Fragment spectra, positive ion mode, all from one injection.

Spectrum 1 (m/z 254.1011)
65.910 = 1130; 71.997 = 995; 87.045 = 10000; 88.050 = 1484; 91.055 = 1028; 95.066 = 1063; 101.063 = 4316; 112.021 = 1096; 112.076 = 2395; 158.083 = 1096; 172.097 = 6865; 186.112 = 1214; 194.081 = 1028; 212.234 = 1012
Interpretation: Likely formula C10H17NO5 ([M+Na]+, ion C10H17NNaO5+). This scan alone may not settle the call. Estimated probability 0.73. Retention time: 660 s.
Possible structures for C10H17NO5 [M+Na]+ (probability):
- 2-[acetyl(2-acetyloxyethyl)amino]ethyl acetate, CC(=O)OCCN(CCOC(C)=O)C(C)=O: 0.37
- other: 0.63
Fragment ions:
- 87.045: C4H7O2+
- 91.055: C7H7+
- 112.076: C6H10NO+
- 158.083: C7H12NO3+
- 172.097: C8H14NO3+
- 194.081: C10H12NO3+

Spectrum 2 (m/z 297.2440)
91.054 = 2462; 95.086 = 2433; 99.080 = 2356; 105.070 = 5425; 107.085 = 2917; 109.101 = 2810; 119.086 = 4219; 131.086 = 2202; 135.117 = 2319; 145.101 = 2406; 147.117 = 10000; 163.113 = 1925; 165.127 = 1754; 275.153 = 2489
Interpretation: Ion formula C18H33O3+; adduct and structure open. This scan alone may not settle the call. Estimated probability 0.94. Retention time: 429 s.
Fragment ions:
- 91.054: C7H7+
- 95.086: C7H11+
- 99.080: C6H11O+
- 105.070: C8H9+
- 107.085: C8H11+
- 109.101: C8H13+
- 119.086: C9H11+
- 131.086: C10H11+
- 135.117: C10H15+
- 145.101: C11H13+
- 147.117: C11H15+
- 163.113: C11H15O+
- 165.127: C11H17O+

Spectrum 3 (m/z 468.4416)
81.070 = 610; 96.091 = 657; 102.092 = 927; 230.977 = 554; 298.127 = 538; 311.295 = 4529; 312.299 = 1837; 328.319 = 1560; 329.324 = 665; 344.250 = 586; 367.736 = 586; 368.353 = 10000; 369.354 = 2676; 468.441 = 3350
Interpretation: Tentatively CCCCCCCCCCCCCCCCCC(=O)OCCN1C(C)(C)CC(O)CC1(C)C or a related isomer (C29H57NO3, [M+H]+). Estimated probability 0.56. Retention time: 467 s.
Possible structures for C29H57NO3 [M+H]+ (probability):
- CCCCCCCCCCCCCCCCCC(=O)OCCN1C(C)(C)CC(O)CC1(C)C: 0.56
- other: 0.44
Fragment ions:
- 81.070: C6H9+
- 102.092: C5H12NO+
- 311.295: C20H39O2+
- 328.319: C20H42NO2+
- 368.353: C23H46NO2+
- 468.441: precursor

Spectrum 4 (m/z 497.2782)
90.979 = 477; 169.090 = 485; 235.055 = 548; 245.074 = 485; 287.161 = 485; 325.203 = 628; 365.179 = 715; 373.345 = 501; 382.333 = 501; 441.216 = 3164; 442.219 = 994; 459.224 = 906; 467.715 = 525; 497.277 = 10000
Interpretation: Ion formula C28H43NaO4P+; adduct and structure open. This ion alone may not settle the call. Retention time: 500 s.

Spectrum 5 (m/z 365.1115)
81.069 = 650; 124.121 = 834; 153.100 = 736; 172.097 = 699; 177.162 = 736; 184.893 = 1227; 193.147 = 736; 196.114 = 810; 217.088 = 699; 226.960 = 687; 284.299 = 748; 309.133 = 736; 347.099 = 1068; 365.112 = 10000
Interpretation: Precursor loses H2O to 347.099. Retention time: 590 s.

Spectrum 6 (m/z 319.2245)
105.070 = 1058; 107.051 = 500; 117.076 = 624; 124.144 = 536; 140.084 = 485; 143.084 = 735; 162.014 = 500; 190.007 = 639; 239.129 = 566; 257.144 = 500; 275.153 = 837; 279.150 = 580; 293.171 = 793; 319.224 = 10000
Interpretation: Tentative composition C18H32NaO3+. This ion alone may not settle the call. Retention time: 427 s.

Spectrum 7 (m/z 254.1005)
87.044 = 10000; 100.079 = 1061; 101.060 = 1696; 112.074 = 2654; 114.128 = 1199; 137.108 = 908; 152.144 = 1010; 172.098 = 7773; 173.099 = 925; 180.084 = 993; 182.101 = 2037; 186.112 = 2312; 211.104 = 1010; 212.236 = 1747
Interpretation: Tentative composition C10H17NNaO5+. Estimated probability 0.56. Retention time: 627 s.
Possible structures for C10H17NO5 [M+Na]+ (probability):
- 2-[acetyl(2-acetyloxyethyl)amino]ethyl acetate, CC(=O)OCCN(CCOC(C)=O)C(C)=O: 0.40
- other: 0.60
Fragment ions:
- 87.044: C4H7O2+
- 101.060: C5H9O2+
- 114.128: C7H16N+
- 172.098: C8H14NO3+

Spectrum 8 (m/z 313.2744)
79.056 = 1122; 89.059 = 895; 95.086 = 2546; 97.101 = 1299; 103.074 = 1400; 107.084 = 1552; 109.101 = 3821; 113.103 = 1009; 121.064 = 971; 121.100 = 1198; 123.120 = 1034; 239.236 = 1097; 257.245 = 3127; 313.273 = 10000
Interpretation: Tentative composition C19H37O3+. Retention time: 481 s.

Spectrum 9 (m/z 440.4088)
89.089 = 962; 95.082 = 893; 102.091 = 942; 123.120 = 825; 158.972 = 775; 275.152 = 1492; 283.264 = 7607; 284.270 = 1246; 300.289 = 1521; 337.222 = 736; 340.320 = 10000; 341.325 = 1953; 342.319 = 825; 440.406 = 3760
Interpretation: Likely formula C27H53NO3 ([M+H]+, ion C27H54NO3+). This scan alone may not settle the call. Estimated probability 0.91. Retention time: 434 s.
Possible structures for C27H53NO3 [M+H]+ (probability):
- CCCCCCCCCCCCCCCC(=O)OCCN1C(C)(C)CC(O)CC1(C)C (in silico): 0.18
- other: 0.82
Fragment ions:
- 102.091: C5H12NO+
- 283.264: C18H35O2+
- 300.289: C18H38NO2+
- 340.320: C21H42NO2+
- 342.319: C24H40N+
- 440.406: precursor

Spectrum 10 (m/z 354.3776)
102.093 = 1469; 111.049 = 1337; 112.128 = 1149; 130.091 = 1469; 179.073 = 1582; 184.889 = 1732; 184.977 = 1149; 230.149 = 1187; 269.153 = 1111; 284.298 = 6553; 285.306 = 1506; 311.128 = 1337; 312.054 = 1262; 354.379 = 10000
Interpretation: Small ions: 102.093 C5H12NO+. Retention time: 592 s.

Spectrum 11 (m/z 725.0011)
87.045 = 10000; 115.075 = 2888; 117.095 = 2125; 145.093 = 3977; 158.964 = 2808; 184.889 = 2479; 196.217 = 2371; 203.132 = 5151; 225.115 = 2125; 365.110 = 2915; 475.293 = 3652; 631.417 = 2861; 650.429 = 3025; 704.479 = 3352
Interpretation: Small ions: 87.045 C4H7O2+. Retention time: 579 s.

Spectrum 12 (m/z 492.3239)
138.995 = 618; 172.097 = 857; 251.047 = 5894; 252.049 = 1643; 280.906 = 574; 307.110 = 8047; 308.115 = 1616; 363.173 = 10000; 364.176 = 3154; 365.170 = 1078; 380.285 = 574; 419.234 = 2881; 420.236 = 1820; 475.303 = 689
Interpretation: [M+NH4]+ of C28H43O4P; best candidate, uncertain: bis(2,4-ditert-butylphenyl) hydrogen phosphate, CC(C)(C)c1ccc(OP(=O)(O)Oc2ccc(C(C)(C)C)cc2C(C)(C)C)c(C(C)(C)C)c1. Likely class: Organic phosphoric acids and derivatives. Estimated probability 0.60. Retention time: 502 s.
Possible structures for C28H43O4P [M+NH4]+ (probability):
- bis(2,4-ditert-butylphenyl) hydrogen phosphate, CC(C)(C)c1ccc(OP(=O)(O)Oc2ccc(C(C)(C)C)cc2C(C)(C)C)c(C(C)(C)C)c1: 0.60
- bis(2,6-ditert-butylphenyl) hydrogen phosphate, CC(C)(C)c1cccc(C(C)(C)C)c1OP(=O)(O)Oc1c(C(C)(C)C)cccc1C(C)(C)C: 0.04
- bis(3,5-ditert-butylphenyl) hydrogen phosphate, CC(C)(C)c1cc(OP(=O)(O)Oc2cc(C(C)(C)C)cc(C(C)(C)C)c2)cc(C(C)(C)C)c1: 0.03
- other: 0.33
Fragment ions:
- 307.110: C16H20O4P+
- 363.173: C20H28O4P+
- 419.234: C24H36O4P+
- 475.303: C28H44O4P+

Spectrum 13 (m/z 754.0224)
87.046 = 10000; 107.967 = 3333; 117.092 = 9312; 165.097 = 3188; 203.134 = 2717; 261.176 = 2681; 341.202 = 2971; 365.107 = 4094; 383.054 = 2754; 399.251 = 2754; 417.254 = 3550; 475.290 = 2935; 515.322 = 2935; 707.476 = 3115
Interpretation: Small ions: 117.092 C6H13O2+, 87.046 C4H7O2+. Retention time: 587 s.

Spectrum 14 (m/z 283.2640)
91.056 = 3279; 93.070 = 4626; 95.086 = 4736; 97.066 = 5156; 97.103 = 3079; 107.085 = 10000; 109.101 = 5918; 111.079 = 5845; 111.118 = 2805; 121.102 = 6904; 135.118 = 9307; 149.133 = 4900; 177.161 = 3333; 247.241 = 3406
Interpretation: Likely formula C18H34O2 ([M+H]+, ion C18H35O2+). This scan alone may not settle the call. Estimated probability 0.81. Retention time: 526 s.
Fragment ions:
- 91.056: C7H7+
- 93.070: C7H9+
- 95.086: C7H11+
- 97.066: C6H9O+
- 97.103: C7H13+
- 107.085: C8H11+
- 109.101: C8H13+
- 111.118: C8H15+
- 121.102: C9H13+
- 135.118: C10H15+
- 149.133: C11H17+
- 247.241: C18H31+

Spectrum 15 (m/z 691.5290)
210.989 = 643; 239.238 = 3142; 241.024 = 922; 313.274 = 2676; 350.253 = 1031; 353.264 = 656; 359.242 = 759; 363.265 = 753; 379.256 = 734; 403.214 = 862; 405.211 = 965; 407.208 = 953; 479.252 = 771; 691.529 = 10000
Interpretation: Tentative composition C38H76O8P+. Retention time: 490 s.

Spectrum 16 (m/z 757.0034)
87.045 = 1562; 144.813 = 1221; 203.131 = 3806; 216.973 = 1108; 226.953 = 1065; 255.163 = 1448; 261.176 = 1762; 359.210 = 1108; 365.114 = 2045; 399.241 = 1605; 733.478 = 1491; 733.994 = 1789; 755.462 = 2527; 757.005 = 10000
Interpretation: Small ions: 87.045 C4H7O2+. Retention time: 588 s.

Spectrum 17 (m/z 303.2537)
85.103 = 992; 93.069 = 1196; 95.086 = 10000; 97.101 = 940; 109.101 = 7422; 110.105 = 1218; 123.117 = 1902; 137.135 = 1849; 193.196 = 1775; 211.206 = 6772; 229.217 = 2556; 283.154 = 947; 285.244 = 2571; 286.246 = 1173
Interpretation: Likely formula C17H34O4 ([M+H]+, ion C17H35O4+). Likely class: Glycerolipids. Estimated probability 0.95. Retention time: 441 s.
Fragment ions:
- 85.103: C6H13+
- 93.069: C7H9+
- 95.086: C7H11+
- 97.101: C7H13+
- 109.101: C8H13+
- 123.117: C9H15+
- 193.196: C14H25+
- 211.206: C14H27O+
- 229.217: C14H29O2+
- 285.244: C17H33O3+

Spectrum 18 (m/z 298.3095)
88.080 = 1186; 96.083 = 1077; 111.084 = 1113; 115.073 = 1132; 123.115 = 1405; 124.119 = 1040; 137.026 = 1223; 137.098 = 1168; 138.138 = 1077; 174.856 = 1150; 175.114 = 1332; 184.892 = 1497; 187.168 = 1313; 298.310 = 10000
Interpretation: Tentative composition C19H40NO+. This scan alone may not settle the call. Some main peaks are unassigned, so the spectrum may be mixed. Retention time: 544 s.

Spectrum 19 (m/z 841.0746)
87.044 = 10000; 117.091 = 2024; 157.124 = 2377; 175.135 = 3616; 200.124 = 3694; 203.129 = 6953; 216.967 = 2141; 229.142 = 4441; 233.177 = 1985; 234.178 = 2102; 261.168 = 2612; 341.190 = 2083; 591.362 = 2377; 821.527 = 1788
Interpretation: Small ions: 157.124 C9H17O2+, 87.044 C4H7O2+. Retention time: 617 s.

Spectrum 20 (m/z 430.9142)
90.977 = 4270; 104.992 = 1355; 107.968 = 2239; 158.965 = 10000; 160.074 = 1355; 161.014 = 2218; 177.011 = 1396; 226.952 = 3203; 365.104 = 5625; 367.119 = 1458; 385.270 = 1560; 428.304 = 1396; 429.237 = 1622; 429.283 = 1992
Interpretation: No confident match or formula. Retention time: 710 s.

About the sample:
Organism: Homo sapiens
MS platform: maXis
Method: RPLC positive mode, maXis impact HD
Material: breast milk
Dataset: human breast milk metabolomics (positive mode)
